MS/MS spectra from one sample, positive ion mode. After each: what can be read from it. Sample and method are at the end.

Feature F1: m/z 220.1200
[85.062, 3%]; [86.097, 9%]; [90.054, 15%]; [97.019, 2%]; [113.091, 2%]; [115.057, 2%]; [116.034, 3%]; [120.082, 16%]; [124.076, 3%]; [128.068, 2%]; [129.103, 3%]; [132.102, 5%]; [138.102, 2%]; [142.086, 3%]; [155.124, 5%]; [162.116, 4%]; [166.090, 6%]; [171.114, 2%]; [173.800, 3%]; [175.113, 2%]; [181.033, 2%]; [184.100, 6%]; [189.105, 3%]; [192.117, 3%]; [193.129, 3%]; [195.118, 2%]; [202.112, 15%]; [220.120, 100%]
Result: Ion formula probably C9H18NO5+. RT = 1.7 min

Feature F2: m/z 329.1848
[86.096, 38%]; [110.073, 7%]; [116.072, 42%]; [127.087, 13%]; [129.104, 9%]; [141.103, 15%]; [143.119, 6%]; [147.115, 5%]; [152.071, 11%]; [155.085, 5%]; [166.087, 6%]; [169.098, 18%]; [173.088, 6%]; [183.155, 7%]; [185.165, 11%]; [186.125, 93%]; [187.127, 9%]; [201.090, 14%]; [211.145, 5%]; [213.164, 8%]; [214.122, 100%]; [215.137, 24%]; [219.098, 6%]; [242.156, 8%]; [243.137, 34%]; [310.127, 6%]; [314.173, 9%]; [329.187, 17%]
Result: C14H25N4O5+; most likely C14H24N4O5 as [M+H]+. No structure assigned. Confidence 0.76. RT = 1.8 min.
Possible structures for C14H24N4O5 [M+H]+ (probability): 19% Asn-Val-Pro, CC(C)C(NC(=O)C(N)CC(N)=O)C(=O)N1CCCC1C(=O)O; 81% not listed
Annotated peaks: m/z 86.096 C5H12N+; m/z 116.072 C5H10NO2+; m/z 127.087 C6H11N2O+; m/z 141.103 C7H13N2O+; m/z 143.119 C7H15N2O+; m/z 147.115 C11H15+; m/z 152.071 C8H10NO2+; m/z 155.085 C12H11+; m/z 166.087 C9H12NO2+; m/z 169.098 C8H13N2O2+; m/z 185.165 C10H21N2O+; m/z 211.145 C11H19N2O2+; m/z 215.137 C10H19N2O3+; m/z 219.098 C8H15N2O5+

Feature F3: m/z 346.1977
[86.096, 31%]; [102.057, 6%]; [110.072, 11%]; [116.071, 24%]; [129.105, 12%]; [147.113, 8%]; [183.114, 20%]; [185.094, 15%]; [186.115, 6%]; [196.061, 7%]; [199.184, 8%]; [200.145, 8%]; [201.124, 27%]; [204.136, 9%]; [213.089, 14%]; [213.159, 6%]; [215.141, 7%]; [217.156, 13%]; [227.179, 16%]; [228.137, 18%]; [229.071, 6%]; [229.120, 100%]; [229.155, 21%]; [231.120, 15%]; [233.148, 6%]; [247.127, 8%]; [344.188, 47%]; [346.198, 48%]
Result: C15H28N3O6+; most likely C15H27N3O6 as [M+H]+. No structure assigned. Confidence 0.88. RT = 2.0 min.
Annotated peaks: m/z 86.096 C5H12N+; m/z 110.072 C5H8N3+; m/z 116.071 C5H10NO2+; m/z 147.113 C6H15N2O2+; m/z 183.114 C9H15N2O2+; m/z 200.145 C14H18N+; m/z 201.124 C9H17N2O3+; m/z 213.159 C11H21N2O2+; m/z 217.156 C10H21N2O3+; m/z 229.071 C10H13O6+; m/z 229.120 C10H17N2O4+; m/z 229.155 C11H21N2O3+; m/z 233.148 C10H21N2O4+; m/z 247.127 C10H19N2O5+; m/z 346.198 C15H28N3O6+ (precursor)

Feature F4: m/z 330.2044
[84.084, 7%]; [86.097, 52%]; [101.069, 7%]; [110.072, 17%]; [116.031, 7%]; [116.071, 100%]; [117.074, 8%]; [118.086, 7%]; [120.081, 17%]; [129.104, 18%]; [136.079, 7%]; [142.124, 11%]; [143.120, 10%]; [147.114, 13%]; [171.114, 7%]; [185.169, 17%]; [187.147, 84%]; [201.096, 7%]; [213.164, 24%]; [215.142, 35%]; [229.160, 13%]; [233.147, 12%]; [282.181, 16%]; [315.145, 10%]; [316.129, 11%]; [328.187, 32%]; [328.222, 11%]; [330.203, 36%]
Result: C15H28N3O5+; most likely C15H27N3O5 as [M+H]+. No structure assigned. A better scan would help confirm this. Confidence 0.75. RT = 2.1 min.
Possible structures for C15H27N3O5 [M+H]+ (probability): 12% Thr-Leu-Pro, CC(C)CC(NC(=O)C(N)C(C)O)C(=O)N1CCCC1C(=O)O; 11% Thr-Ile-Pro, CCC(C)C(NC(=O)C(N)C(C)O)C(=O)N1CCCC1C(=O)O; 7% Leu-Thr-Pro, CC(C)CC(N)C(=O)NC(C(=O)N1CCCC1C(=O)O)C(C)O; 6% Ile-Thr-Pro, CCC(C)C(N)C(=O)NC(C(=O)N1CCCC1C(=O)O)C(C)O; 64% not listed
Annotated peaks: m/z 86.097 C5H12N+; m/z 101.069 C4H9N2O+; m/z 110.072 C5H8N3+; m/z 116.071 C5H10NO2+; m/z 118.086 C5H12NO2+; m/z 120.081 C8H10N+; m/z 147.114 C6H15N2O2+; m/z 171.114 C8H15N2O2+; m/z 187.147 C14H19+; m/z 233.147 C10H21N2O4+; m/z 282.181 C14H24N3O3+; m/z 330.203 C15H28N3O5+ (precursor)

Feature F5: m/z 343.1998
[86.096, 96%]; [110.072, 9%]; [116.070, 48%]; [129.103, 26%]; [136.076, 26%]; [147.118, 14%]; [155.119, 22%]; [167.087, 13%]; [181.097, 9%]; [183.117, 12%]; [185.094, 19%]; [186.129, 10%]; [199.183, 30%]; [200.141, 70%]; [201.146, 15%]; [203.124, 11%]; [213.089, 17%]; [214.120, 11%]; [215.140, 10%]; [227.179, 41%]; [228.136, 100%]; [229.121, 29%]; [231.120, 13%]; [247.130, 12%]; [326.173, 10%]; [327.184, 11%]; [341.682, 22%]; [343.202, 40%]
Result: Ion formula probably C15H27N4O5+. The call may need more than this one scan. Confidence 0.54. RT = 2.1 min.
Annotated peaks: m/z 86.096 C5H12N+; m/z 110.072 C5H8N3+; m/z 116.070 C5H10NO2+; m/z 129.103 C6H13N2O+; m/z 136.076 C8H10NO+; m/z 147.118 C11H15+; m/z 155.119 C8H15N2O+; m/z 167.087 C13H11+; m/z 181.097 C9H13N2O2+; m/z 186.129 C13H16N+; m/z 215.140 C10H19N2O3+; m/z 247.130 C10H19N2O5+; m/z 326.173 C15H24N3O5+

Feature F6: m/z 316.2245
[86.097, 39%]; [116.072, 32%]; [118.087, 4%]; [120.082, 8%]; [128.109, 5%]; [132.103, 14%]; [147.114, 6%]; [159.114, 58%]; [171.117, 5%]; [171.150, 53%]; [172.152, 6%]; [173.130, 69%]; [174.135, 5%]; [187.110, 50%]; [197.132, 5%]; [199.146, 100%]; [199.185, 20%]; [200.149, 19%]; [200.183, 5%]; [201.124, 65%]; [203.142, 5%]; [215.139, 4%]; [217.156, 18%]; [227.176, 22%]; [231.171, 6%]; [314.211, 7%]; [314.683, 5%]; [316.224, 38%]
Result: C15H30N3O4+; most likely C15H29N3O4 as [M+H]+. No structure assigned. Confidence 0.95. RT = 2.2 min.
Annotated peaks: m/z 86.097 C5H12N+; m/z 116.072 C5H10NO2+; m/z 118.087 C5H12NO2+; m/z 120.082 C8H10N+; m/z 132.103 C6H14NO2+; m/z 147.114 C6H15N2O2+; m/z 159.114 C7H15N2O2+; m/z 171.117 C13H15+; m/z 171.150 C9H19N2O+; m/z 173.130 C8H17N2O2+; m/z 187.110 C13H15O+; m/z 201.124 C9H17N2O3+; m/z 203.142 C14H19O+; m/z 215.139 C10H19N2O3+; m/z 217.156 C10H21N2O3+; m/z 227.176 C12H23N2O2+; m/z 231.171 C11H23N2O3+; m/z 316.224 C15H30N3O4+ (precursor)

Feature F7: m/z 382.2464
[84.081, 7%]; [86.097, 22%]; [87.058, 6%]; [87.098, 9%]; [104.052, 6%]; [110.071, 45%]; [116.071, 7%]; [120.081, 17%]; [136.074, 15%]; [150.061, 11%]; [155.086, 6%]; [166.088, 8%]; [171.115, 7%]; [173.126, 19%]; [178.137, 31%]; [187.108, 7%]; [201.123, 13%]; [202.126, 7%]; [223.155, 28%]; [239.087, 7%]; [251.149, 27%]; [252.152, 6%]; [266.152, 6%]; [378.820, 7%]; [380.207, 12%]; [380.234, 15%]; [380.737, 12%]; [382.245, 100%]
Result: Ion formula probably C18H32N5O4+. Confidence 0.58. RT = 2.2 min.
Possible structures for C18H31N5O4 [M+H]+ (probability): 19% CC(C)CC(NC(=O)C(CC(C)C)NC(=O)C(N)Cc1cnc[nH]1)C(=O)O; 10% CC(C)CC(N)C(=O)NC(Cc1cnc[nH]1)C(=O)NC(CC(C)C)C(=O)O; 5% CCC(C)C(NC(=O)C(N)Cc1cnc[nH]1)C(=O)NC(CC(C)C)C(=O)O; 5% CCC(C)C(NC(=O)C(Cc1cnc[nH]1)NC(=O)C(N)CC(C)C)C(=O)O; 4% CCC(C)C(NC(=O)C(NC(=O)C(N)Cc1cnc[nH]1)C(C)CC)C(=O)O; 57% not listed
Annotated peaks: m/z 84.081 C5H10N+; m/z 86.097 C5H12N+; m/z 110.071 C5H8N3+; m/z 116.071 C5H10NO2+; m/z 120.081 C8H10N+; m/z 155.086 C12H11+; m/z 171.115 C13H15+; m/z 187.108 C8H15N2O3+; m/z 201.123 C9H17N2O3+; m/z 223.155 C11H19N4O+; m/z 251.149 C12H19N4O2+; m/z 382.245 C18H32N5O4+ (precursor)

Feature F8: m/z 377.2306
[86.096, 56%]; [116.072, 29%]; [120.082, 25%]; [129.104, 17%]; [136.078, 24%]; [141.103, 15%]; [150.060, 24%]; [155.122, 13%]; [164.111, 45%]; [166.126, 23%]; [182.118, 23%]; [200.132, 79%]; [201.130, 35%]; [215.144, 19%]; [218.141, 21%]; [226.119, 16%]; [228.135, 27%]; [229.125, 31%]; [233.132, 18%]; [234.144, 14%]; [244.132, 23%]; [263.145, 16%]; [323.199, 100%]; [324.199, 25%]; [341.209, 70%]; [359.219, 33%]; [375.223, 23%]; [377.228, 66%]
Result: C17H33N2O7+; most likely C17H32N2O7 as [M+H]+. No structure assigned. Confidence 0.78. RT = 2.2 min.
Annotated peaks: m/z 86.096 C5H12N+; m/z 116.072 C5H10NO2+; m/z 120.082 C8H10N+; m/z 129.104 C6H13N2O+; m/z 141.103 C7H13N2O+; m/z 182.118 C10H16NO2+; m/z 215.144 C15H19O+; m/z 244.132 C15H18NO2+; m/z 323.199 C17H27N2O4+; m/z 324.199 C14H30NO7+; m/z 341.209 C17H29N2O5+; m/z 359.219 C17H31N2O6+; m/z 377.228 C17H33N2O7+ (precursor)

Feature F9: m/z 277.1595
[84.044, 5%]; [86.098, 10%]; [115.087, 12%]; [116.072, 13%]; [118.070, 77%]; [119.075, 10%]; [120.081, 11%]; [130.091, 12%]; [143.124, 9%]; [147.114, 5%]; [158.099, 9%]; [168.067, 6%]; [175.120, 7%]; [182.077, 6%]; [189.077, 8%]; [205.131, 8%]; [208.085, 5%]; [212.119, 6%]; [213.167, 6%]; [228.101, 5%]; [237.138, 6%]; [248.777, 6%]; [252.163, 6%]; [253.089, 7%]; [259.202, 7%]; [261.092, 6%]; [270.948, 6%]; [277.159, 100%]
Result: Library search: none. Formula: undetermined. Low-mass fragments fit 116.072 C5H10NO2+, 115.087 C5H11N2O+, 86.098 C5H12N+. RT = 2.3 min

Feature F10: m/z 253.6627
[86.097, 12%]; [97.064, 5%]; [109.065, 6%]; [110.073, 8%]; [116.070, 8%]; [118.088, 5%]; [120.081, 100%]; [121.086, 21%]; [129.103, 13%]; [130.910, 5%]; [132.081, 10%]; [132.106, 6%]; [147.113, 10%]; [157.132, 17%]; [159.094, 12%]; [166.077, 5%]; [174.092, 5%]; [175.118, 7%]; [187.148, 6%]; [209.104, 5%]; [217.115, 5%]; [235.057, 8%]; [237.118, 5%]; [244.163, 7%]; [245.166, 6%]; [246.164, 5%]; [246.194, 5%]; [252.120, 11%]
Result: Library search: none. Formula: undetermined. RT = 2.3 min

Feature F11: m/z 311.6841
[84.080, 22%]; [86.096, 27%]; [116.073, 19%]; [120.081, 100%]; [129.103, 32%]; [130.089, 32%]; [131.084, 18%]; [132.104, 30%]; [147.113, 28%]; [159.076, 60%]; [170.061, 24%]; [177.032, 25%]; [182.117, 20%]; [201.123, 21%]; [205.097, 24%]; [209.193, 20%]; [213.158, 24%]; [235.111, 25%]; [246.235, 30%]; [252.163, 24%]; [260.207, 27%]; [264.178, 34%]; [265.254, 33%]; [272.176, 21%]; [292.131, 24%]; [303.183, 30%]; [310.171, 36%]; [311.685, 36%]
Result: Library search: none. Formula: undetermined. Low-mass fragments fit 86.096 C5H12N+, 84.080 C5H10N+. Commonly read as 86.096 (leucine or isoleucine immonium), 84.080 (lysine or pipecolate immonium), though other structures fit. RT = 2.3 min

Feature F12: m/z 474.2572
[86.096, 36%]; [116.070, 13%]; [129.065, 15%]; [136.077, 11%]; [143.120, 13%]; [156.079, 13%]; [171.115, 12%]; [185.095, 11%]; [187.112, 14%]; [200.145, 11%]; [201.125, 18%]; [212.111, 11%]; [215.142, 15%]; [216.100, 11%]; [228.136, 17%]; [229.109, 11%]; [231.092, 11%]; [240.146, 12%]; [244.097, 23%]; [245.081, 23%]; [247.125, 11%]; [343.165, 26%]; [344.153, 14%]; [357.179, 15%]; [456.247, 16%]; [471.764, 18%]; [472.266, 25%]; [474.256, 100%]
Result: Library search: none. Formula: undetermined. Losses from the precursor: H2O to 456.247. Low-mass fragments fit 116.070 C5H10NO2+, 86.096 C5H12N+. Commonly read as 86.096 (leucine or isoleucine immonium), though other structures fit. RT = 2.3 min

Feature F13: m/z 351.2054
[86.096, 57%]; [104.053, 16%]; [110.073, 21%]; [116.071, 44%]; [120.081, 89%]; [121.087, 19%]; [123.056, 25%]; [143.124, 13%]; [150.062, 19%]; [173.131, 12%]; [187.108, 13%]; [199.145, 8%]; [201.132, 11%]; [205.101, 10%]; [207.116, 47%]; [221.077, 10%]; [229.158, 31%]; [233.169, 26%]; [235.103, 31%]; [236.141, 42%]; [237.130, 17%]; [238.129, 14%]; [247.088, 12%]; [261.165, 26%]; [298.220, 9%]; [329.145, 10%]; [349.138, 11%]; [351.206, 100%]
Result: C17H27N4O4+; most likely C17H26N4O4 as [M+H]+. No structure assigned. A better scan would help confirm this. Confidence 0.82. RT = 2.5 min.
Annotated peaks: m/z 86.096 C5H12N+; m/z 116.071 C5H10NO2+; m/z 120.081 C8H10N+; m/z 123.056 C6H7N2O+; m/z 173.131 C13H17+; m/z 187.108 C8H15N2O3+; m/z 199.145 C10H19N2O2+; m/z 351.206 C17H27N4O4+ (precursor)

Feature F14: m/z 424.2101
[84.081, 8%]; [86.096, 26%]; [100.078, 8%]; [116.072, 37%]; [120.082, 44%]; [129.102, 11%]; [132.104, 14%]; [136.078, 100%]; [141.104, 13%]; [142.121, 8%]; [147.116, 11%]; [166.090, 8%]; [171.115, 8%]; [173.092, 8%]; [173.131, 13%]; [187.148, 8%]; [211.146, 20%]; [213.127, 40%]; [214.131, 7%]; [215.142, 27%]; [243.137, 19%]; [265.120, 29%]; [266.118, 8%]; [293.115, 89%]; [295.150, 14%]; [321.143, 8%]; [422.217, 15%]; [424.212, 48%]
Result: Ion formula probably C20H30N3O7+. The call may need more than this one scan. Confidence 0.66. RT = 2.5 min.
Possible structures for C20H29N3O7 [M+H]+ (probability): 30% Tyr-Leu-Glu, CC(C)CC(NC(=O)C(N)Cc1ccc(O)cc1)C(=O)NC(CCC(=O)O)C(=O)O; 3% Tyr-Ile-Glu, CCC(C)C(NC(=O)C(N)Cc1ccc(O)cc1)C(=O)NC(CCC(=O)O)C(=O)O; 67% not listed
Annotated peaks: m/z 84.081 C5H10N+; m/z 86.096 C5H12N+; m/z 116.072 C5H10NO2+; m/z 120.082 C8H10N+; m/z 129.102 C6H13N2O+; m/z 141.104 C7H13N2O+; m/z 142.121 C8H16NO+; m/z 147.116 C11H15+; m/z 171.115 C13H15+; m/z 173.092 C7H13N2O3+; m/z 173.131 C13H17+; m/z 187.148 C14H19+; m/z 213.127 C15H17O+; m/z 215.142 C15H19O+; m/z 243.137 C16H19O2+; m/z 266.118 C17H16NO2+; m/z 295.150 C11H23N2O7+; m/z 321.143 C16H21N2O5+; m/z 424.212 C20H30N3O7+ (precursor)

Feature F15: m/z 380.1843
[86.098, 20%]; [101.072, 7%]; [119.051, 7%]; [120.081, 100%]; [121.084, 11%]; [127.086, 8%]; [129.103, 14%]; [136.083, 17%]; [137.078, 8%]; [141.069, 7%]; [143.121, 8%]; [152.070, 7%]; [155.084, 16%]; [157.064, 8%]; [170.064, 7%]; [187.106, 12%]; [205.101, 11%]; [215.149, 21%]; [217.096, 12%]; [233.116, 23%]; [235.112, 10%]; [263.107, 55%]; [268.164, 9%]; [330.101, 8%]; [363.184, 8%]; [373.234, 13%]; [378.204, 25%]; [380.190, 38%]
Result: Ion formula probably C18H26N3O6+. The call may need more than this one scan. Confidence 0.59. RT = 2.6 min.
Possible structures for C18H25N3O6 [M+H]+ (probability): 8% Phe-Asp-Val, CC(C)C(NC(=O)C(CC(=O)O)NC(=O)C(N)Cc1ccccc1)C(=O)O; 4% Val-Asp-Phe, CC(C)C(N)C(=O)NC(CC(=O)O)C(=O)NC(Cc1ccccc1)C(=O)O; 88% not listed
Annotated peaks: m/z 86.098 C5H12N+; m/z 101.072 C4H9N2O+; m/z 120.081 C8H10N+; m/z 127.086 C6H11N2O+; m/z 129.103 C6H13N2O+; m/z 141.069 C11H9+; m/z 152.070 C8H10NO2+; m/z 155.084 C12H11+; m/z 157.064 C11H9O+; m/z 170.064 C4H12NO6+; m/z 187.106 C8H15N2O3+; m/z 205.101 C16H13+; m/z 217.096 C12H13N2O2+; m/z 235.112 C17H15O+; m/z 268.164 C13H22N3O3+

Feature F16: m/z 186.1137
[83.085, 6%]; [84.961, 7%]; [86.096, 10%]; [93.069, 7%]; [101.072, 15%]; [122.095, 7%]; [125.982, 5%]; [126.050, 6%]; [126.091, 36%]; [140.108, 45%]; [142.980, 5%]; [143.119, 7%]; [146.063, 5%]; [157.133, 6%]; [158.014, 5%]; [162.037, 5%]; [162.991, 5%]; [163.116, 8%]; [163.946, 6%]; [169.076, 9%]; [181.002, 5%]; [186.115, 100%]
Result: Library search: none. Formula: undetermined. Losses from the precursor: CH2O2 to 140.108. Low-mass fragments fit 86.096 C5H12N+, 83.085 C6H11+. Commonly read as 86.096 (leucine or isoleucine immonium), though other structures fit. RT = 2.7 min

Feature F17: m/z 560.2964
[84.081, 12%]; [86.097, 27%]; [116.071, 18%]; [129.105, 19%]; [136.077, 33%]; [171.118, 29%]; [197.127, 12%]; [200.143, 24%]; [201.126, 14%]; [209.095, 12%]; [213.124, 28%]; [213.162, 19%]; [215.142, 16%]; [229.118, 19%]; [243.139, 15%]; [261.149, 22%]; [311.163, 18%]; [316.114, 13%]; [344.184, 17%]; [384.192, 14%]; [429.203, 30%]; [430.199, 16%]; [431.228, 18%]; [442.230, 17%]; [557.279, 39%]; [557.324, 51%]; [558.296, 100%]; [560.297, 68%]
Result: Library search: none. Formula: undetermined. Low-mass fragments fit 116.071 C5H10NO2+, 86.097 C5H12N+, 84.081 C5H10N+. Commonly read as 86.097 (leucine or isoleucine immonium), though other structures fit. RT = 2.7 min

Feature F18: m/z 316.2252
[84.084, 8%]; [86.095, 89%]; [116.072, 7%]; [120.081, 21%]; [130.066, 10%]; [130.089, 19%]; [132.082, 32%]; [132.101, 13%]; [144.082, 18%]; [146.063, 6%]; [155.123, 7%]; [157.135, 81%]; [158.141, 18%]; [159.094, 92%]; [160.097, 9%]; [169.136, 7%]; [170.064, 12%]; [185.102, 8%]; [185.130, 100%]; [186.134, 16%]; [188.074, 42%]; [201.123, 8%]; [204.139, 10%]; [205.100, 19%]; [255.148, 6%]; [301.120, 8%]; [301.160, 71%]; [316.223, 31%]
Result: C15H30N3O4+; most likely C15H29N3O4 as [M+H]+. No structure assigned. A better scan would help confirm this. Confidence 0.70. RT = 2.7 min.
Possible structures for C15H29N3O4 [M+H]+ (probability): 10% Leu-Ala-Leu, CC(C)CC(N)C(=O)NC(C)C(=O)NC(CC(C)C)C(=O)O; 5% Ala-Ile-Ile, CCC(C)C(NC(=O)C(NC(=O)C(C)N)C(C)CC)C(=O)O; 4% Ala-Leu-Leu, CC(C)CC(NC(=O)C(CC(C)C)NC(=O)C(C)N)C(=O)O; 4% Ile-Ala-Ile, CCC(C)C(N)C(=O)NC(C)C(=O)NC(C(=O)O)C(C)CC; 4% Ala-Ile-Leu, CCC(C)C(NC(=O)C(C)N)C(=O)NC(CC(C)C)C(=O)O; 73% not listed
Annotated peaks: m/z 86.095 C5H12N+; m/z 120.081 C8H10N+; m/z 130.066 C9H8N+; m/z 132.082 C9H10N+; m/z 132.101 C6H14NO2+; m/z 144.082 C10H10N+; m/z 157.135 C8H17N2O+; m/z 185.130 C14H17+; m/z 201.123 C9H17N2O3+; m/z 204.139 C13H18NO+; m/z 316.223 C15H30N3O4+ (precursor)

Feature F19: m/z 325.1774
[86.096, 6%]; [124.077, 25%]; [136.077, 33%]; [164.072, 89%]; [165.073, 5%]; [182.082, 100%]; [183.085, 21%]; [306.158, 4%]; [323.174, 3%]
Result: Ion formula probably C16H25N2O5+. This ion alone may not settle the call. Confidence 0.51. RT = 2.8 min.
Annotated peaks: m/z 86.096 C5H12N+; m/z 124.077 C7H10NO+; m/z 136.077 C8H10NO+; m/z 164.072 C9H10NO2+; m/z 182.082 C9H12NO3+

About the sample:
Organism: Mus musculus
Acquired on: maXis
Study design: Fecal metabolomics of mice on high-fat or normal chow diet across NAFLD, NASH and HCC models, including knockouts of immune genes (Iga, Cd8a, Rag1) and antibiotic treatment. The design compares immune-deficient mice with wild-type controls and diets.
Run details: genotype: Cd8a knockout; antibiotics: none; treatment: high-fat diet; strain: C57Bl/6; method: reverse phase C18, ESI positive, maXis Impact HD; time: 11 months; extract: ethanol-water (9:1); health: NASH, HCC, CD8KO; material: feces
Project: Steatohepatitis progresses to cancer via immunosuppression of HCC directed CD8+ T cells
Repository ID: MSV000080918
